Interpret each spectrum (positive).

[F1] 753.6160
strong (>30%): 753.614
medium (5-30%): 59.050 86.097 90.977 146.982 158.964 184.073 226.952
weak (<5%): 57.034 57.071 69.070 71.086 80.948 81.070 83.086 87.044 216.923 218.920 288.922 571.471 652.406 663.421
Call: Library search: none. No formula scored well. Low-mass fragments fit 87.044 C4H7O2+, 86.097 C5H12N+, 83.086 C6H11+, 81.070 C6H9+, 71.086 C5H11+, 69.070 C5H9+. It comes off at 4254 s.

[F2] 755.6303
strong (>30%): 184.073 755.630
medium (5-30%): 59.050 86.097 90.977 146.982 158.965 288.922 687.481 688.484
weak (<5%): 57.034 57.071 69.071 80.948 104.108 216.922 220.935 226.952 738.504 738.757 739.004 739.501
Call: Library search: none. No formula scored well. Low-mass fragments fit 104.108 C5H14NO+, 86.097 C5H12N+, 57.071 C4H9+. It comes off at 4260 s.

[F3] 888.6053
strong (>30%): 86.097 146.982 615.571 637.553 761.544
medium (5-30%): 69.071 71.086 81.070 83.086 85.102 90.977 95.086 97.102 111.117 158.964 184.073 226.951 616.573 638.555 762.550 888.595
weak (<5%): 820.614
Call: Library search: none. No formula scored well. Low-mass fragments fit 111.117 C8H15+, 97.102 C7H13+, 95.086 C7H11+, 86.097 C5H12N+, 85.102 C6H13+, 83.086 C6H11+, 81.070 C6H9+, 71.086 C5H11+, 69.071 C5H9+. It comes off at 4265 s.

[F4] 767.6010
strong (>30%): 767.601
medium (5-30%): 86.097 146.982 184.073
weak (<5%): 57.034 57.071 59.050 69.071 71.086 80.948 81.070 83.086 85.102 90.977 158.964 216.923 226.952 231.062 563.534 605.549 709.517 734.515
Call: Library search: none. No formula scored well. Neutral losses: C6H10O5 to 605.549. Low-mass fragments fit 86.097 C5H12N+, 85.102 C6H13+, 83.086 C6H11+, 81.070 C6H9+, 71.086 C5H11+, 69.071 C5H9+. It comes off at 4273 s.

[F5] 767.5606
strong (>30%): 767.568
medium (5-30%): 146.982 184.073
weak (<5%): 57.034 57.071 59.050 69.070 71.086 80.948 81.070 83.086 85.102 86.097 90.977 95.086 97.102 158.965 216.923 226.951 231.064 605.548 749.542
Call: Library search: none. No formula scored well. Low-mass fragments fit 97.102 C7H13+, 95.086 C7H11+, 86.097 C5H12N+, 85.102 C6H13+, 83.086 C6H11+, 81.070 C6H9+, 71.086 C5H11+, 69.070 C5H9+. It comes off at 4275 s.

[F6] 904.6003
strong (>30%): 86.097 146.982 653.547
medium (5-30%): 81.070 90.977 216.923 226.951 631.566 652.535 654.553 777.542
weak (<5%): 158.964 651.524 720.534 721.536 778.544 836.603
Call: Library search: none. No formula scored well. Low-mass fragments fit 86.097 C5H12N+, 81.070 C6H9+. Possible markers: 86.097 (leucine or isoleucine immonium). It comes off at 4295 s.

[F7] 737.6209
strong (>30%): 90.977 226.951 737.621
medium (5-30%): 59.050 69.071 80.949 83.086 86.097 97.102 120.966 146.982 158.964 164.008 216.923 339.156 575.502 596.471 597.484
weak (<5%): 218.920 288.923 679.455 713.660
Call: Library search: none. No formula scored well. Low-mass fragments fit 97.102 C7H13+, 86.097 C5H12N+, 83.086 C6H11+. Possible markers: 86.097 (leucine or isoleucine immonium). It comes off at 4311 s.

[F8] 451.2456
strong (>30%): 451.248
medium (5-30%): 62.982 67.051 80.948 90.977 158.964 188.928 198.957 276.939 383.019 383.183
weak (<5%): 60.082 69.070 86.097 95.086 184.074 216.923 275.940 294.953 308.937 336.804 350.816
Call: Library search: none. No formula scored well. Neutral losses: C5H8 to 383.183. Low-mass fragments fit 95.086 C7H11+, 86.097 C5H12N+, 69.070 C5H9+. It comes off at 4332 s.

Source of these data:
Source: Bathymodiolus gladius
Mass spectrometer: Q Exactive
Preparation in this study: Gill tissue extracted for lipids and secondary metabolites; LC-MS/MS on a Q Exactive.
This injection: material: gill tissue
Title: Bathymodiolus comp
MassIVE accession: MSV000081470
